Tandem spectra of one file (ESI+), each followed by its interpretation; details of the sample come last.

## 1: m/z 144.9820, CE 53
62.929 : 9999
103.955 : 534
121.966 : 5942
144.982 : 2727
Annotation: Reads as inorganic or metal-containing ion. Elutes at 1 s.

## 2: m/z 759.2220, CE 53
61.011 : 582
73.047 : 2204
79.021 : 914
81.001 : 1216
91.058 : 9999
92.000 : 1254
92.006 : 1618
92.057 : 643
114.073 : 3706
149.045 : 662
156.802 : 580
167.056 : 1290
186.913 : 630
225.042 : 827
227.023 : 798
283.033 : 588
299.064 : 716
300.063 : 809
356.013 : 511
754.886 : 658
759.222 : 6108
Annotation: Fragments with one fitting formula: 167.056 C6H7N4O2+, 149.045 C5H9O5+. Elutes at 53 s.

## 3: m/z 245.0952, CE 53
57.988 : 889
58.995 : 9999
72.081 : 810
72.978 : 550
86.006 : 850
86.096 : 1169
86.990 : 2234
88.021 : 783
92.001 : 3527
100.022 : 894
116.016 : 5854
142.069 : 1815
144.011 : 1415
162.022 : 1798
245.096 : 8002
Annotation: Best ion formula, uncertain: C10H17N2O3S+. Elutes at 83 s.
Possible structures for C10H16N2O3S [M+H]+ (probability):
CCC(C)C1=NC(C(=O)NCC(=O)O)CS1 (in silico) (0.11)
not listed (0.89)
Peak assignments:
58.995: C2H3S+ (C8H14N2O3 lost)
72.081: C4H10N+ (C6H7NO3S lost)
86.006: C3H4NS+ (C7H13NO3 lost)
86.096: C5H12N+ (C5H5NO3S lost)
86.990: C3H3OS+ (C7H14N2O2 lost)
88.021: C3H6NS+ (C7H11NO3 lost)
92.001: C4N2O+•
100.022: C4H6NS+ (C6H11NO3 lost)
116.016: C4H6NOS+ (C6H11NO2 lost)
142.069: C7H12NS+ (C3H5NO3 lost)
144.011: C5H6NO2S+ (C5H11NO lost)
162.022: C5H8NO3S+ (C5H9N lost)
245.096: precursor

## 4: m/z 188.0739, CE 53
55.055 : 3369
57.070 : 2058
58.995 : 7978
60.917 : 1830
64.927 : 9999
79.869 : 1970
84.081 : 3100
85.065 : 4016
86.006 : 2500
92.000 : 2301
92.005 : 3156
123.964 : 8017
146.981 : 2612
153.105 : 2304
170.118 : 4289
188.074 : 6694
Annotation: Best ion formula, uncertain: C8H14NO2S+. This ion alone may not settle the call. Some main peaks are unassigned, so the spectrum may be mixed. The spectrum may be mixed. Elutes at 85 s.

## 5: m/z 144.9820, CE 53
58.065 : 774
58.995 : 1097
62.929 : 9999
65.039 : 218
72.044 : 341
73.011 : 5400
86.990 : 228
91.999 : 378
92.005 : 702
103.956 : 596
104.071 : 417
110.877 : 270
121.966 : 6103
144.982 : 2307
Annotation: Reads as inorganic or metal-containing ion. This scan alone may not settle the call. The spectrum may be mixed. Elutes at 174 s.

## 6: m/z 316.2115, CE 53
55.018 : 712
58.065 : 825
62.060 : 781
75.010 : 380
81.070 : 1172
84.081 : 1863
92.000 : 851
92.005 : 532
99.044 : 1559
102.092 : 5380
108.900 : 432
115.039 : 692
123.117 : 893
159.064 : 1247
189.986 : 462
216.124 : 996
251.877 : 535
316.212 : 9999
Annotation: Likely formula C16H29NO5 ([M+H]+, ion C16H30NO5+). Elutes at 283 s.
Possible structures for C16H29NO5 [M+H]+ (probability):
COC(=O)CCC(=O)OCCN1C(C)(C)CC(O)CC1(C)C (0.55)
CC1(C)CC(O)CC(C)(C)N1CCOC(=O)CCCC(=O)O (in silico) (0.04)
not listed (0.41)
Peak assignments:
55.018: C3H3O+
58.065: C3H8N+
62.060: C2H8NO+
81.070: C6H9+
84.081: C5H10N+
99.044: C5H7O2+
102.092: C5H12NO+
115.039: C5H7O3+
123.117: C9H15+ (C7H15NO5 lost)
159.064: C7H11O4+ (C9H19NO lost)
216.124: C10H18NO4+ (C6H12O lost)
316.212: precursor

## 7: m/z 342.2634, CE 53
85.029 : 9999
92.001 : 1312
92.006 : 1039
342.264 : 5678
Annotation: Composition C19H36NO4+; not identified further. Likely class: Fatty Acyls. This scan alone may not settle the call. Elutes at 315 s.
Peak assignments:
85.029: C4H5O2+
342.264: precursor

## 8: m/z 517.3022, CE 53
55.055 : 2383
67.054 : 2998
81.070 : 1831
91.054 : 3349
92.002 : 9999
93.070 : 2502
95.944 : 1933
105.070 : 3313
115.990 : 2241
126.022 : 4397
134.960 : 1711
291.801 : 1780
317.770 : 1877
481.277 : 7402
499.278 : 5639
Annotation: Best ion formula, uncertain: C26H46NO7S+. What was isolated is the M+1 isotope of that ion. Elutes at 355 s.

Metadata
MS platform: Thermo Q Exactive Orbitrap
Study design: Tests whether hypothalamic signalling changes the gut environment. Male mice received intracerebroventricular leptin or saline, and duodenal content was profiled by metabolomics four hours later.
Run details: run type: pooled QC; chromatography: HILIC; Merck SeQuant ZIC-HILIC (150 x 2.1 mm, 5 µm); sample source: Quality Control; material: Duodenum
Title: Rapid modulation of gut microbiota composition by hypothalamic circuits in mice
